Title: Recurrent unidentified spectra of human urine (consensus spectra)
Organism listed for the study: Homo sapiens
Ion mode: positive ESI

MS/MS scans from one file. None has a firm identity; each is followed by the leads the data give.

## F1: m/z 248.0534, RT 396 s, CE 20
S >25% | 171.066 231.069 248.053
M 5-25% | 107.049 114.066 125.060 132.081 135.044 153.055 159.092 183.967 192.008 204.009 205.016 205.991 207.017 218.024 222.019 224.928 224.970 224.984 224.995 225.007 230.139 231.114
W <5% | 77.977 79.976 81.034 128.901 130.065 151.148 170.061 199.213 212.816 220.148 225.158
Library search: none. No formula scored well. By mass alone: 171.066 C8H11O4+, 153.055 C8H9O3+, 125.060 C7H9O2+, 114.066 C4H8N3O+, 107.049 C7H7O+.

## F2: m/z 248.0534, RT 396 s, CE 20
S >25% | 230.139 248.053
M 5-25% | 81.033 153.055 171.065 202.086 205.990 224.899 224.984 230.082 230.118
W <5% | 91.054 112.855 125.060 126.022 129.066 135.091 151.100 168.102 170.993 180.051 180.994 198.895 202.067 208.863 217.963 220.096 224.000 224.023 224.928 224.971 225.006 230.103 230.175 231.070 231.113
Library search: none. No formula scored well. By mass alone: 153.055 C8H9O3+, 129.066 C5H9N2O2+, 125.060 C7H9O2+, 91.054 C7H7+, 81.033 C5H5O+.

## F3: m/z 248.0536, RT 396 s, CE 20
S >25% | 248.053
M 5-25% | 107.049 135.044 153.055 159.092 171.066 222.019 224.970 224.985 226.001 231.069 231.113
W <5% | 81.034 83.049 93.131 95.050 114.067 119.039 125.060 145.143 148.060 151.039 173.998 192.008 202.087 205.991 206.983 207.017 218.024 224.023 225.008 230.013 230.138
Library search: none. No formula scored well. By mass alone: 171.066 C8H11O4+, 153.055 C8H9O3+, 125.060 C7H9O2+, 114.067 C4H8N3O+, 107.049 C7H7O+, 95.050 C6H7O+, 83.049 C5H7O+, 81.034 C5H5O+.

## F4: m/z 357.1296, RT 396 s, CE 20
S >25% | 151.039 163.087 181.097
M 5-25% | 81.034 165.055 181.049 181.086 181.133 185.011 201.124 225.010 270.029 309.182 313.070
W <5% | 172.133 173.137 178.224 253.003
Ion C15H21N2O8+, likely [M+H]+ of C15H20N2O8; structure open. This scan alone may not settle the call. (p = 0.77).
Annotated peaks: 201.124 C9H17N2O3+; 181.133 C10H17N2O+; 181.097 C9H13N2O2+; 181.086 C10H13O3+; 181.049 C9H9O4+; 172.133 C9H18NO2+; 165.055 C9H9O3+; 163.087 C9H11N2O+; 151.039 C8H7O3+; 81.034 C5H5O+

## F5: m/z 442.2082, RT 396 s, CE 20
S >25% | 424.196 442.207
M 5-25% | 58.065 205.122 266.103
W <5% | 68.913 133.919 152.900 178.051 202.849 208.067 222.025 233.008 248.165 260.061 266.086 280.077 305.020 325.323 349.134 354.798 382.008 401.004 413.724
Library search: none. Ranked ion formulas (unconfirmed): C21H32NO9+ (42% of fragment height). The first would be C21H31NO9 as [M+H]+. If C21H32NO9+: peaks explained: 424.196 C21H30NO8+, 266.103 C13H16NO5+, 248.165 C15H22NO2+, 222.025 C6H8NO8+, 205.122 C13H17O2+, 178.051 C9H8NO3+, 58.065 C3H8N+.

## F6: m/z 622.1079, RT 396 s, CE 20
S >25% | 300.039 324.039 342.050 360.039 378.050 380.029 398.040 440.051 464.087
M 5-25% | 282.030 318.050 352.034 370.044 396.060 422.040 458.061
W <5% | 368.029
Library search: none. Ranked ion formulas (unconfirmed): C26H25ClN3O13+ (100% of fragment height).

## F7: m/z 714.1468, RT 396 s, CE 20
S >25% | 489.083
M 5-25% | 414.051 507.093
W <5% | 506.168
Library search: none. Ranked ion formulas (unconfirmed): C34H30ClN3NaO11+ (70% of fragment height).

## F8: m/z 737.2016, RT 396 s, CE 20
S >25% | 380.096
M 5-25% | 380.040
Tentative composition C30H38N2NaO18+. This scan alone may not settle the call. (p = 0.79).
Annotated peaks: 380.096 C15H19NNaO9+; 380.040 C19H10NO8+

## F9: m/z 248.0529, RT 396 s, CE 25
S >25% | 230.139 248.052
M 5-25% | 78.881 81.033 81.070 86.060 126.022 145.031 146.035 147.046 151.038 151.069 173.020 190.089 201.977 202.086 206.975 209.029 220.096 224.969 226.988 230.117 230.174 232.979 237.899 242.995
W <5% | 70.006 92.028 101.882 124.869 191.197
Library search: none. No formula scored well. Neutral losses: C2H5NO2 to 173.020. By mass alone: 86.060 C4H8NO+, 81.070 C6H9+, 81.033 C5H5O+.

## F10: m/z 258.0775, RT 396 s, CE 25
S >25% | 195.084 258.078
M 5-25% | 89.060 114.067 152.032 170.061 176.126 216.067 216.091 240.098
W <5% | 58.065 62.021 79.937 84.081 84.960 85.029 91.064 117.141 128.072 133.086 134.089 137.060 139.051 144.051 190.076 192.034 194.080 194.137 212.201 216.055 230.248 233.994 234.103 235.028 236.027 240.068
Tentative composition C9H17NNaO4S+. This scan alone may not settle the call.

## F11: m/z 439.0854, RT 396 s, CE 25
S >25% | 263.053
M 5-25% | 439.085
Tentative composition C17H20NaO12+. (p = 0.57).
Annotated peaks: 439.085 C17H20NaO12+ (precursor); 263.053 C11H12NaO6+

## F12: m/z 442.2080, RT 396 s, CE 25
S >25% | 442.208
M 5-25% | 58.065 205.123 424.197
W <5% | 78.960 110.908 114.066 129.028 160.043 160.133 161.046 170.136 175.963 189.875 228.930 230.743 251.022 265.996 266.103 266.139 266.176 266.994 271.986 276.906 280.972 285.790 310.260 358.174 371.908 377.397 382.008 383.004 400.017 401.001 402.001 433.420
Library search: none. Ranked ion formulas (unconfirmed): C21H32NO9+ (43% of fragment height). The first would be C21H31NO9 as [M+H]+. If C21H32NO9+: peaks explained: 424.197 C21H30NO8+, 266.176 C15H24NO3+, 266.139 C14H20NO4+, 266.103 C13H16NO5+, 205.123 C13H17O2+, 160.133 C8H18NO2+, 58.065 C3H8N+. Neutral losses: H2O to 424.197.

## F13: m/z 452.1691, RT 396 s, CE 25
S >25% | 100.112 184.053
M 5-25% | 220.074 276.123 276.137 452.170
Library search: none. No formula scored well. Neutral losses: C6H8O6 to 276.137. By mass alone: 100.112 C6H14N+.

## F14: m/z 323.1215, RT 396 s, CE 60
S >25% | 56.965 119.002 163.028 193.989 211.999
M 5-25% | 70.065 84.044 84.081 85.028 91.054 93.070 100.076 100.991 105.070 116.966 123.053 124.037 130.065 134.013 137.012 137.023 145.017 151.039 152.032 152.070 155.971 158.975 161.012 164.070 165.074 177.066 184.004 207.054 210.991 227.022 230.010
Probably not a sample metabolite as such: calcium adduct ion, CaC7H24N4O6Na+. (p = 0.52)

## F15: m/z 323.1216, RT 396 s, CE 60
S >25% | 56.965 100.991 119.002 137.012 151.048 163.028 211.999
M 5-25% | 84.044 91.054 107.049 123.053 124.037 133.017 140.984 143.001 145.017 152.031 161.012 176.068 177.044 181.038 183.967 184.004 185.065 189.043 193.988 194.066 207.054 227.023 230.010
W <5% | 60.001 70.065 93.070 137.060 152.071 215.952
Probably not a sample metabolite as such: calcium adduct ion, CaC7H24N4O6Na+. (p = 0.52)
